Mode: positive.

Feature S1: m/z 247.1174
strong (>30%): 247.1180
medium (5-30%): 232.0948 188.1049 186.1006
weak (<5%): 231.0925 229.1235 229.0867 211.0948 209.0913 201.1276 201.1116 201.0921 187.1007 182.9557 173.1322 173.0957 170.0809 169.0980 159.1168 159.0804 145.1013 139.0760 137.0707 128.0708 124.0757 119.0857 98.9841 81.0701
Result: Low-mass fragments fit 170.0809 C8H12NO3+, 137.0707 C7H9N2O+, 128.0708 C6H10NO2+, 124.0757 C7H10NO+, 81.0701 C6H9+. Retention time: 0.8 min.

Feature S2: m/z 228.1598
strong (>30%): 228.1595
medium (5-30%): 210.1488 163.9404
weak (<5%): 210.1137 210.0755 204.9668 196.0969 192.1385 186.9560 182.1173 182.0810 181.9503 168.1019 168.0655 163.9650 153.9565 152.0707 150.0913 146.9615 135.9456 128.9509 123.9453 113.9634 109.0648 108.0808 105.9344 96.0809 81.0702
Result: Composition C12H22NO3+; not identified further. Retention time: 1.0 min.

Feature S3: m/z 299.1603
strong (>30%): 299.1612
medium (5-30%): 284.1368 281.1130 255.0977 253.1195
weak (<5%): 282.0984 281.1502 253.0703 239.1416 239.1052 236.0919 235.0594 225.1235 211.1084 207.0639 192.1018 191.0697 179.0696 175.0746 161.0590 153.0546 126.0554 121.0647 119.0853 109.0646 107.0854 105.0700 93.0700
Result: C14H23N2O5+; most likely C14H22N2O5 as [M+H]+. No structure assigned. This scan alone may not settle the call. (p = 0.86). Retention time: 2.1 min.
Peak assignments: 299.1612 = C14H23N2O5+ precursor; 284.1368 = C13H20N2O5+•; 281.1502 = C14H21N2O4+ loss of H2O; 255.0977 = C11H15N2O5+ loss of C3H8; 236.0919 = C12H14NO4+ loss of C2H9NO; 225.1235 = C11H17N2O3+ loss of C3H6O2; 211.1084 = C10H15N2O3+ loss of C4H8O2; 192.1018 = C11H14NO2+; 191.0697 = C11H11O3+; 179.0696 = C10H11O3+; 175.0746 = C11H11O2+; 161.0590 = C10H9O2+; 153.0546 = C8H9O3+; 126.0554 = C6H8NO2+; 121.0647 = C8H9O+; 119.0853 = C9H11+; 109.0646 = C7H9O+; 107.0854 = C8H11+; 105.0700 = C8H9+; 93.0700 = C7H9+

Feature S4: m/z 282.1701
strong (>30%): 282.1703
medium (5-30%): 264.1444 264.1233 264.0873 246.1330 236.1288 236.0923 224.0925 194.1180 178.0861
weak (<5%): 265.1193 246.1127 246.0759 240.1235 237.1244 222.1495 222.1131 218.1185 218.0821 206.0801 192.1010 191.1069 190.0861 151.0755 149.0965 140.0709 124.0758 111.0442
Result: C15H24NO4+; most likely C15H23NO4 as [M+H]+. No structure assigned. (p = 0.87). Retention time: 2.2 min.
Peak assignments: 282.1703 = C15H24NO4+ precursor; 240.1235 = C12H18NO4+ loss of C3H6; 236.1288 = C13H18NO3+ loss of C2H6O; 224.0925 = C11H14NO4+ loss of C4H10; 222.1495 = C13H20NO2+ loss of C2H4O2; 222.1131 = C12H16NO3+ loss of C3H8O; 218.1185 = C13H16NO2+ loss of C2H8O2; 194.1180 = C11H16NO2+ loss of C4H8O2; 192.1010 = C11H14NO2+ loss of C4H10O2; 191.1069 = C12H15O2+ loss of C3H9NO2; 178.0861 = C10H12NO2+; 151.0755 = C9H11O2+; 149.0965 = C10H13O+; 140.0709 = C7H10NO2+; 124.0758 = C7H10NO+; 111.0442 = C6H7O2+

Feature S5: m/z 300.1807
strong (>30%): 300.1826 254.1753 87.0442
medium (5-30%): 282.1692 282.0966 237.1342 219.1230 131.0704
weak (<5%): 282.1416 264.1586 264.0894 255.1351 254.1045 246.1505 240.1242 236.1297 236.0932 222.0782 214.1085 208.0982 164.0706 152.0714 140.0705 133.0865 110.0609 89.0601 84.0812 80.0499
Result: Losses from the precursor: H2O to 282.1692, 2 H2O to 264.1586, CH2O2 to 254.1753. Formula candidates: C15H26NO5+ 0.95. Top candidate: [M+H]+ of C15H25NO5. Assuming C15H26NO5+: fragments: 282.1692 C15H24NO4+, 254.1753 C14H24NO3+, 219.1230 C10H19O5+, 164.0706 C9H10NO2+, 152.0714 C8H10NO2+, 140.0705 C7H10NO2+, 133.0865 C6H13O3+, 131.0704 C6H11O3+, 110.0609 C6H8NO+, 89.0601 C4H9O2+, 87.0442 C4H7O2+, 84.0812 C5H10N+, 80.0499 C5H6N+. Retention time: 2.3 min.

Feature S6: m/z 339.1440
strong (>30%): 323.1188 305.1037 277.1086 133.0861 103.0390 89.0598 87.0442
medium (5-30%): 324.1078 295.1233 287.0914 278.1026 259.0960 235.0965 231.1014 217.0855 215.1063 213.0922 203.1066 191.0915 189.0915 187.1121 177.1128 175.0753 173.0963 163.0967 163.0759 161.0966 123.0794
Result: Ion formula probably C17H23O7+. (p = 0.69). Retention time: 3.3 min.
Peak assignments: 287.0914 = C16H15O5+ loss of CH8O2; 259.0960 = C15H15O4+ loss of C2H8O3; 235.0965 = C13H15O4+; 231.1014 = C14H15O3+; 217.0855 = C13H13O3+; 215.1063 = C14H15O2+; 203.1066 = C13H15O2+; 191.0915 = C8H15O5+; 189.0915 = C12H13O2+; 187.1121 = C13H15O+; 177.1128 = C8H17O4+; 175.0753 = C11H11O2+; 173.0963 = C12H13O+; 163.0967 = C7H15O4+; 163.0759 = C10H11O2+; 161.0966 = C11H13O+; 133.0861 = C6H13O3+; 103.0390 = C4H7O3+; 89.0598 = C4H9O2+; 87.0442 = C4H7O2+

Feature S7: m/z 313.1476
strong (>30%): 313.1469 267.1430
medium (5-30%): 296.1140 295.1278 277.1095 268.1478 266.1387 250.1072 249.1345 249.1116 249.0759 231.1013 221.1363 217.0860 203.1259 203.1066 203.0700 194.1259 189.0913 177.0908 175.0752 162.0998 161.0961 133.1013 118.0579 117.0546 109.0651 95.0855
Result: Ion formula probably C15H22NO6+. The selected precursor is its M+1 isotope peak. Retention time: 3.4 min.

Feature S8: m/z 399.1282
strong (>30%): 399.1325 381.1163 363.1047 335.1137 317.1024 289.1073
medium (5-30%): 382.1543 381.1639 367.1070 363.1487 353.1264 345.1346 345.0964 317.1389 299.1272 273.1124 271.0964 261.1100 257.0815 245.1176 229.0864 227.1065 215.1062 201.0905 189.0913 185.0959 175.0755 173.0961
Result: Reads as calcium adduct ion (CaC15H28O8Na+). (p = 0.84). Retention time: 3.6 min.

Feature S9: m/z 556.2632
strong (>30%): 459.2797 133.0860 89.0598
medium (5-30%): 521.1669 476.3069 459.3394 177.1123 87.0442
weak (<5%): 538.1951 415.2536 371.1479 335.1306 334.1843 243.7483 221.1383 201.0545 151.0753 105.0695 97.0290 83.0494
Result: [M+NH4]+ of C20H42O14S; best candidate, uncertain: O=S(=O)(O)OCCOCCOCCOCCOCCOCCOCCOCCOCCOCCO. Class: Organic sulfuric acids and derivatives. (p = 0.64). Retention time: 3.8 min.
Structure candidates for C20H42O14S [M+NH4]+, most likely first: O=S(=O)(O)OCCOCCOCCOCCOCCOCCOCCOCCOCCOCCO, p=64%; other, p=36%
Peak assignments: 459.2797 = C20H43O11+ loss of H3NO3S; 415.2536 = C18H39O10+; 177.1123 = C8H17O4+; 133.0860 = C6H13O3+; 89.0598 = C4H9O2+; 87.0442 = C4H7O2+

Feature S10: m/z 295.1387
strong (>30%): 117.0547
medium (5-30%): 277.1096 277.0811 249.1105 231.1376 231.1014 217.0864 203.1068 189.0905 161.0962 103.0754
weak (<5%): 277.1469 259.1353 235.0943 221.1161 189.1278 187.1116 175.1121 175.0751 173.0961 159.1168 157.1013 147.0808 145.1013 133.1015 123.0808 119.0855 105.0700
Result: C12H23O8+; most likely C12H22O8 as [M+H]+. No structure assigned. (p = 0.87). Retention time: 4.5 min.
Structure candidates for C12H22O8 [M+H]+, most likely first: COC(=O)COCCOCCOCCOCC(=O)OC, p=13%; COCC(=O)OCCOCCOCCOC(=O)COC, p=8%; other, p=79%
Peak assignments: 161.0962 = C11H13O+; 117.0547 = C5H9O3+; 103.0754 = C5H11O2+

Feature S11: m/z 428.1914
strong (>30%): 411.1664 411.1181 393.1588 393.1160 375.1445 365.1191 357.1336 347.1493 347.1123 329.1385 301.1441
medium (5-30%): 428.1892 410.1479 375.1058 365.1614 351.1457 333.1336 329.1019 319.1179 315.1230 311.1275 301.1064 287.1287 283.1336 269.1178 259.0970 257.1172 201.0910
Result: C20H30NO9+; most likely C20H26O9 as [M+NH4]+. No structure assigned. (p = 0.96). Retention time: 4.5 min.
Peak assignments: 428.1892 = C20H30NO9+ precursor; 411.1664 = C20H27O9+ loss of NH3; 375.1445 = C20H23O7+ loss of 2 H2O + NH3; 357.1336 = C20H21O6+ loss of H9NO3; 347.1493 = C19H23O6+ loss of CH7NO3; 347.1123 = C18H19O7+ loss of C2H11NO2; 333.1336 = C18H21O6+ loss of C2H9NO3; 329.1385 = C19H21O5+ loss of CH9NO4; 329.1019 = C18H17O6+ loss of C2H13NO3; 319.1179 = C17H19O6+; 315.1230 = C18H19O5+; 311.1275 = C19H19O4+; 301.1441 = C18H21O4+; 301.1064 = C17H17O5+; 287.1287 = C17H19O4+; 283.1336 = C18H19O3+; 269.1178 = C17H17O3+; 201.0910 = C13H13O2+

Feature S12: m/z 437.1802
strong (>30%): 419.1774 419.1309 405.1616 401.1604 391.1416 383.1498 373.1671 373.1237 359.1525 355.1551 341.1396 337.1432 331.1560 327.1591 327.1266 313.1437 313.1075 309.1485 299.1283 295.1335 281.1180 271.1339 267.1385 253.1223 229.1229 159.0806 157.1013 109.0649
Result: C22H29O9+; most likely C22H28O9 as [M+H]+. No structure assigned. (p = 0.86). Retention time: 5.1 min.
Peak assignments: 401.1604 = C22H25O7+ loss of 2 H2O; 383.1498 = C22H23O6+ loss of 3 H2O; 355.1551 = C21H23O5+ loss of CH6O4; 341.1396 = C20H21O5+ loss of C2H8O4; 337.1432 = C21H21O4+; 327.1591 = C20H23O4+; 313.1437 = C19H21O4+; 309.1485 = C20H21O3+; 299.1283 = C18H19O4+; 295.1335 = C19H19O3+; 271.1339 = C17H19O3+; 267.1385 = C18H19O2+; 253.1223 = C17H17O2+; 229.1229 = C15H17O2+; 159.0806 = C11H11O+; 157.1013 = C12H13+; 109.0649 = C7H9O+

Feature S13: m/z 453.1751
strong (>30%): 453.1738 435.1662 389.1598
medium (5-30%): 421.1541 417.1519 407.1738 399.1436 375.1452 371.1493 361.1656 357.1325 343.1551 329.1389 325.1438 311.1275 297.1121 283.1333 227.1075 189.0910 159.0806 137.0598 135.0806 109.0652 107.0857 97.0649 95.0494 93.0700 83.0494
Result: C22H29O10+; most likely C22H28O10 as [M+H]+. No structure assigned. (p = 0.89). Retention time: 5.2 min.
Peak assignments: 453.1738 = C22H29O10+ precursor; 435.1662 = C22H27O9+ loss of H2O; 399.1436 = C22H23O7+ loss of 3 H2O; 389.1598 = C21H25O7+ loss of CH2O2 + H2O; 371.1493 = C21H23O6+ loss of CH6O4; 361.1656 = C20H25O6+ loss of C2H4O4; 357.1325 = C20H21O6+ loss of C2H8O4; 343.1551 = C20H23O5+; 329.1389 = C19H21O5+; 325.1438 = C20H21O4+; 311.1275 = C19H19O4+; 283.1333 = C18H19O3+; 227.1075 = C15H15O2+; 189.0910 = C12H13O2+; 159.0806 = C11H11O+; 137.0598 = C8H9O2+; 135.0806 = C9H11O+; 109.0652 = C7H9O+; 107.0857 = C8H11+; 97.0649 = C6H9O+; 95.0494 = C6H7O+; 93.0700 = C7H9+; 83.0494 = C5H7O+

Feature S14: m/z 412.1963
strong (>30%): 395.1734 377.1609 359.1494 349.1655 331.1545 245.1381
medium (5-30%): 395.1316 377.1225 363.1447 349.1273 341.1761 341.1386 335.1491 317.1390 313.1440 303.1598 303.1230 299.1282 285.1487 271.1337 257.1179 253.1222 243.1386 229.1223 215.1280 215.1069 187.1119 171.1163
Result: C20H30NO8+; most likely C20H26O8 as [M+NH4]+. No structure assigned. This scan alone may not settle the call. (p = 0.82). Retention time: 5.7 min.
Peak assignments: 363.1447 = C19H23O7+ loss of CH7NO; 359.1494 = C20H23O6+ loss of 2 H2O + NH3; 349.1655 = C19H25O6+ loss of CH5NO2; 341.1386 = C20H21O5+ loss of H9NO3; 335.1491 = C18H23O6+ loss of C2H7NO2; 331.1545 = C19H23O5+ loss of CH7NO3; 317.1390 = C18H21O5+ loss of C2H9NO3; 313.1440 = C19H21O4+ loss of CH9NO4; 303.1598 = C18H23O4+; 303.1230 = C17H19O5+; 299.1282 = C18H19O4+; 285.1487 = C18H21O3+; 271.1337 = C17H19O3+; 253.1222 = C17H17O2+; 245.1381 = C12H21O5+; 243.1386 = C16H19O2+; 229.1223 = C15H17O2+; 215.1280 = C11H19O4+; 215.1069 = C14H15O2+; 187.1119 = C13H15O+; 171.1163 = C13H15+

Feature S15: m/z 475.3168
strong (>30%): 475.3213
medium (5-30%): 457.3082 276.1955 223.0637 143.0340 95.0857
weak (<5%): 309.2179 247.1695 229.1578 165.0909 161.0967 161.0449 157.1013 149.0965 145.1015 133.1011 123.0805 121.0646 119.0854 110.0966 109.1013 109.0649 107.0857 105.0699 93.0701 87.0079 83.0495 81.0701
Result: Low-mass fragments fit 161.0449 C6H9O5+, 157.1013 C12H13+, 149.0965 C10H13O+, 145.1015 C11H13+, 143.0340 C6H7O4+, 133.1011 C10H13+, 123.0805 C8H11O+, 121.0646 C8H9O+, 119.0854 C9H11+, 110.0966 C7H12N+, 109.1013 C8H13+, 109.0649 C7H9O+, 107.0857 C8H11+, 105.0699 C8H9+, 95.0857 C7H11+, 93.0701 C7H9+, 87.0079 C3H3O3+, 83.0495 C5H7O+, 81.0701 C6H9+. Retention time: 7.5 min.

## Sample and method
Source given for the study: environmental samples
Acquired on: Q Exactive
Material: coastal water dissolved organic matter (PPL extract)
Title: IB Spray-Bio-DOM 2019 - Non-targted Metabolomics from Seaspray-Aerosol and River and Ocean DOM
